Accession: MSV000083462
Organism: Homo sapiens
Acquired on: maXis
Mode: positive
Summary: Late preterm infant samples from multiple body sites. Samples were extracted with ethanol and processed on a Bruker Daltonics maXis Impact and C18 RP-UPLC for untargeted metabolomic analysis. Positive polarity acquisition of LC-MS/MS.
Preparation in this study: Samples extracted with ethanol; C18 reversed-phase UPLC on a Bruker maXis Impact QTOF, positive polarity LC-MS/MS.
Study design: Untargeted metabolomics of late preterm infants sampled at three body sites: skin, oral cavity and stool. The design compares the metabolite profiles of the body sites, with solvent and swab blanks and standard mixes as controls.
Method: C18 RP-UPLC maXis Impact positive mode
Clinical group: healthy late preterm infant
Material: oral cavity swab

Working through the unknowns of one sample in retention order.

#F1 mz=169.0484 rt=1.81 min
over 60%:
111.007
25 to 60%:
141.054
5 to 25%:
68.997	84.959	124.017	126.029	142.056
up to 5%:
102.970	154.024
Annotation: Tentatively 2,6-Dimethoxyquinone, COC1=CC(=O)C=C(OC)C1=O (C8H8O4, [M+H]+).
Candidates for C8H8O4 [M+H]+, with the chance of each: 2,6-Dimethoxyquinone, COC1=CC(=O)C=C(OC)C1=O 0.60 | 2,5-Dimethoxy-1,4-benzoquinone, COC1=CC(=O)C(OC)=CC1=O 0.14 | 4,5-dimethoxycyclohexa-3,5-diene-1,2-dione, COC1=CC(=O)C(=O)C=C1OC 0.05 | 3,5-dimethoxycyclohexa-3,5-diene-1,2-dione, COC1=CC(=O)C(=O)C(OC)=C1 0.04 | something else 0.17
Peak formulas, by exact mass: 68.997 C3HO2+ (loss of C5H8O2) | 111.007 C5H3O3+ (loss of C3H6O) | 141.054 C7H9O3+ (loss of CO)

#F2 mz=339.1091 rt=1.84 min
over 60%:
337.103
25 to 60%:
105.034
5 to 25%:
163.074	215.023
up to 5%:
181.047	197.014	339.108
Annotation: Tentatively Diethylene glycol dibenzoate, O=C(OCCOCCOC(=O)c1ccccc1)c1ccccc1 (C18H18O5, [M+Na]+). What was isolated is the M+2 isotope of that ion.

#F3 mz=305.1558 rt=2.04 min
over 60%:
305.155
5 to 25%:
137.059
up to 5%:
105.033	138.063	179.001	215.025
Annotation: Likely Hexaethylene glycol, OCCOCCOCCOCCOCCOCCO (C12H26O7, [M+Na]+). Another ion of the same compound would help confirm this.

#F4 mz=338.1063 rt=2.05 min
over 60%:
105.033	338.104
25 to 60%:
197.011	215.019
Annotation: Tentatively Diethylene glycol dibenzoate, O=C(OCCOCCOC(=O)c1ccccc1)c1ccccc1 (C18H18O5, [M+Na]+). What was isolated is the M+1 isotope of that ion.

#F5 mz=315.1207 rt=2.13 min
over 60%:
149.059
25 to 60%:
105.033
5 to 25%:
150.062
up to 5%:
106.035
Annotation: Likely Diethylene glycol dibenzoate, O=C(OCCOCCOC(=O)c1ccccc1)c1ccccc1 (C18H18O5, [M+H]+). A better scan would help confirm this.
Candidates for C18H18O5 [M+H]+, with the chance of each: Diethylene glycol dibenzoate, O=C(OCCOCCOC(=O)c1ccccc1)c1ccccc1 0.80 | something else 0.20
Peak formulas, by exact mass: 105.033 C7H5O+ benzoyl | 149.059 C9H9O2+ (piece *CCOC(=O)c1ccccc1)

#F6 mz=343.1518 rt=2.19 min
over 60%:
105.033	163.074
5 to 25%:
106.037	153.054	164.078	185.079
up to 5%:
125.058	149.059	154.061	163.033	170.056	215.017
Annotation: Tentatively Di(propylene glycol) dibenzoate, CC(COCC(C)OC(=O)c1ccccc1)OC(=O)c1ccccc1 (C20H22O5, [M+H]+).
Candidates for C20H22O5 [M+H]+, with the chance of each: Di(propylene glycol) dibenzoate, CC(COCC(C)OC(=O)c1ccccc1)OC(=O)c1ccccc1 0.59 | 2-(2-benzoyloxypropoxy)propyl benzoate, CC(COC(=O)c1ccccc1)OCC(C)OC(=O)c1ccccc1 0.11 | 3-(3-benzoyloxypropoxy)propyl benzoate, O=C(OCCCOCCCOC(=O)c1ccccc1)c1ccccc1 0.10 | 2-(1-benzoyloxypropan-2-yloxy)propyl benzoate, CC(COC(=O)c1ccccc1)OC(C)COC(=O)c1ccccc1 0.09 | something else 0.11
Peak formulas, by exact mass: 105.033 C7H5O+ | 149.059 C9H9O2+ (loss of C11H14O3) | 153.054 C8H9O3+ (loss of C12H14O2) | 163.074 C10H11O2+ (loss of C10H12O3) | 185.079 C9H13O4+ (loss of C11H10O)

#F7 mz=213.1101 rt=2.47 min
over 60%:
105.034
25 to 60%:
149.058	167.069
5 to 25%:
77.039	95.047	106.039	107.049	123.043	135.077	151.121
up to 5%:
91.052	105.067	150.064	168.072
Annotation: C11H17O4+; most likely C11H16O4 as [M+H]+. No structure assigned. A better scan would help confirm this.
Peak formulas, by exact mass: 77.039 C6H5+ (loss of C5H12O4) | 105.034 C7H5O+ (loss of C4H12O3) | 107.049 C7H7O+ (loss of C4H10O3) | 123.043 C7H7O2+ (loss of C4H10O2) | 167.069 C9H11O3+ (loss of C2H6O)

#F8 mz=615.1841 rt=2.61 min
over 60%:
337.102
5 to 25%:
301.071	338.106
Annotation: Best ion formula, uncertain: C26H40NaO11S2+. Another ion of the same compound would help confirm this.

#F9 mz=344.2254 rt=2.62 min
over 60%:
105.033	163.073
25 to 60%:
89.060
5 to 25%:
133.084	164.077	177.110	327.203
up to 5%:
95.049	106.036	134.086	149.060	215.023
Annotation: Likely heptaethylene glycol, OCCOCCOCCOCCOCCOCCOCCO (C14H30O8, [M+NH4]+).
Candidates for C14H30O8 [M+NH4]+, with the chance of each: heptaethylene glycol, OCCOCCOCCOCCOCCOCCOCCO 0.88 | something else 0.12
Peak formulas, by exact mass: 89.060 C4H9O2+ (piece *CCOCCO) | 105.033 C7H5O+ | 133.084 C6H13O3+ (piece *CCOCCOCCO) | 327.203 C14H31O8+ (loss of NH3)

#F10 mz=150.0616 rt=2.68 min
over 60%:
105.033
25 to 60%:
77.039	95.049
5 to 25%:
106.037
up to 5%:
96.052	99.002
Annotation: Ion formula C9H9O2+; adduct and structure open. What was isolated is the M+1 isotope of that ion.

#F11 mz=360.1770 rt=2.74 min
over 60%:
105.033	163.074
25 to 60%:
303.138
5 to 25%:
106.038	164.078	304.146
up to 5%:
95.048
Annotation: Best ion formula, uncertain: C20H26NO5+. A better scan would help confirm this. Some main peaks are unassigned, so the spectrum may be mixed.

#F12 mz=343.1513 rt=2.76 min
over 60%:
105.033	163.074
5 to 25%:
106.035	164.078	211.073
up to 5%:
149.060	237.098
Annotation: Tentatively Di(propylene glycol) dibenzoate, CC(COCC(C)OC(=O)c1ccccc1)OC(=O)c1ccccc1 (C20H22O5, [M+H]+).
Candidates for C20H22O5 [M+H]+, with the chance of each: Di(propylene glycol) dibenzoate, CC(COCC(C)OC(=O)c1ccccc1)OC(=O)c1ccccc1 0.60 | 2-(2-benzoyloxypropoxy)propyl benzoate, CC(COC(=O)c1ccccc1)OCC(C)OC(=O)c1ccccc1 0.11 | 3-(3-benzoyloxypropoxy)propyl benzoate, O=C(OCCCOCCCOC(=O)c1ccccc1)c1ccccc1 0.10 | 2-(1-benzoyloxypropan-2-yloxy)propyl benzoate, CC(COC(=O)c1ccccc1)OC(C)COC(=O)c1ccccc1 0.09 | something else 0.10
Peak formulas, by exact mass: 105.033 C7H5O+ | 163.074 C10H11O2+ (loss of C10H12O3)

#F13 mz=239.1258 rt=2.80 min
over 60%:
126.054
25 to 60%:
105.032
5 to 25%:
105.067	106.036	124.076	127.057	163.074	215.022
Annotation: Ion formula C13H19O4+; adduct and structure open. A better scan would help confirm this. Some main peaks are unassigned, so the spectrum may be mixed.

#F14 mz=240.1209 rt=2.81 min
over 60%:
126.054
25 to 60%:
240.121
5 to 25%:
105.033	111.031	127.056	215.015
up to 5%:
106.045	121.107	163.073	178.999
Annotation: Best ion formula, uncertain: C12H18NO4+.
Peak formulas, by exact mass: 105.033 C7H5O+ (loss of C5H13NO3) | 126.054 C6H8NO2+ (loss of C6H10O2) | 240.121 precursor

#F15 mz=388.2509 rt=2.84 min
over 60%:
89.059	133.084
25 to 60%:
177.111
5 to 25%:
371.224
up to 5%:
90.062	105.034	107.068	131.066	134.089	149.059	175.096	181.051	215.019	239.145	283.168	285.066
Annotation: Likely Octaethylene glycol, OCCOCCOCCOCCOCCOCCOCCOCCO (C16H34O9, [M+NH4]+). Class: Organooxygen compounds.
Candidates for C16H34O9 [M+NH4]+, with the chance of each: Octaethylene glycol, OCCOCCOCCOCCOCCOCCOCCOCCO 0.88 | something else 0.12
Peak formulas, by exact mass: 89.059 C4H9O2+ (piece *CCOCCO) | 133.084 C6H13O3+ (piece *CCOCCOCCO) | 177.111 C8H17O4+ (piece *CCOCCOCCOCCO) | 371.224 C16H35O9+ (loss of NH3)
